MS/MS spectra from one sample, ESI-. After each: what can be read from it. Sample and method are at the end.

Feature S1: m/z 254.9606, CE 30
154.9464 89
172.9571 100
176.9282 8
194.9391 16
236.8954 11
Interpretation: Likely inorganic or metal-containing ion. Confidence 0.80. The spectrum may be mixed. Retention time: 7 s.

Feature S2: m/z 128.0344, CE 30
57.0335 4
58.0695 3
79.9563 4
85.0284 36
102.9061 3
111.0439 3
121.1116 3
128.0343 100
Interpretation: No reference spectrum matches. No formula scored well. Precursor loses HNCO to 85.0284. The spectrum may be mixed. Retention time: 76 s.

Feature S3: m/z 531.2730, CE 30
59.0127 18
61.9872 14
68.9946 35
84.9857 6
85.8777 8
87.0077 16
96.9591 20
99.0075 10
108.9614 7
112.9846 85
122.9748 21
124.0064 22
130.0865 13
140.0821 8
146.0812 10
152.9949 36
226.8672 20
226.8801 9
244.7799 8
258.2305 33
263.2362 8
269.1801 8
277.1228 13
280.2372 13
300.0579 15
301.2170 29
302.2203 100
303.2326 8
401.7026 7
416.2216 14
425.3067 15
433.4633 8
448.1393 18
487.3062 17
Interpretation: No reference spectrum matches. No formula scored well. The spectrum may be mixed. Retention time: 35 s.

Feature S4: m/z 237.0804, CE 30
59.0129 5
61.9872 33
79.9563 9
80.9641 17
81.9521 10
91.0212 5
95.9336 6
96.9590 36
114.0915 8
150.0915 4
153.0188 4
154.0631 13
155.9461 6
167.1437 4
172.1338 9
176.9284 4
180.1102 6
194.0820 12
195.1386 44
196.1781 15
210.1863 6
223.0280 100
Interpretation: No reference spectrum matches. No formula scored well. The spectrum may be mixed. Retention time: 31 s.

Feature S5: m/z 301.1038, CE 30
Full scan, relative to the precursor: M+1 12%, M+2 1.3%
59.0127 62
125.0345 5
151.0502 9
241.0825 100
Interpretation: Ion formula C12H17N2O7-; adduct and structure open. Retention time: 69 s.

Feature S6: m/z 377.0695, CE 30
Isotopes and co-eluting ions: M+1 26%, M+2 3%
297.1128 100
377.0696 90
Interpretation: Ion formula C18H17O7S-; adduct and structure open. A better scan would help confirm this. Retention time: 30 s.

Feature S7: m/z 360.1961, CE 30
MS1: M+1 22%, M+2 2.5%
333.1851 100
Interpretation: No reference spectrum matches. Candidate ion formulas, none certain: C24H26NO2-, score 0.72; C21H27FNO3-, score 0.18. Top candidate: [M-H]- of C24H27NO2. Retention time: 35 s.

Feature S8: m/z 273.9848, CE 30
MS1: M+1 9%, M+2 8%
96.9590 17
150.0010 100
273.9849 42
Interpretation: Likely formula C9H9NO5S2 ([M-H]-, ion C9H8NO5S2-). Confidence 0.99. Retention time: 32 s.
Assigned peaks: 273.9849 C9H8NO5S2- (precursor) | 150.0010 C7H4NOS- | 96.9590 HO4S-
Candidates for C9H9NO5S2 [M-H]-, with the chance of each: O=c1c2ccccc2sn1CCOS(=O)(=O)O (in silico): 0.08 | O=c1sc2ccccc2n1CCOS(=O)(=O)O (in silico): 0.04 | something else: 0.88

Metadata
Source: Mus musculus
MS platform: Thermo Q Exactive HF-X Orbitrap
Study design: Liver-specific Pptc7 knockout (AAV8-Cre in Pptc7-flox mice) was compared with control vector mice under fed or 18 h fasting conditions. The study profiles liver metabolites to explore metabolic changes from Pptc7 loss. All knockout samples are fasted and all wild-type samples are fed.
Treatment: fasting 18 h
Genotype: hepatic Pptc7 knockout
Extract: acetonitrile/methanol/water 4/4/2
Material: Liver
Method: HILIC negative mode
Project: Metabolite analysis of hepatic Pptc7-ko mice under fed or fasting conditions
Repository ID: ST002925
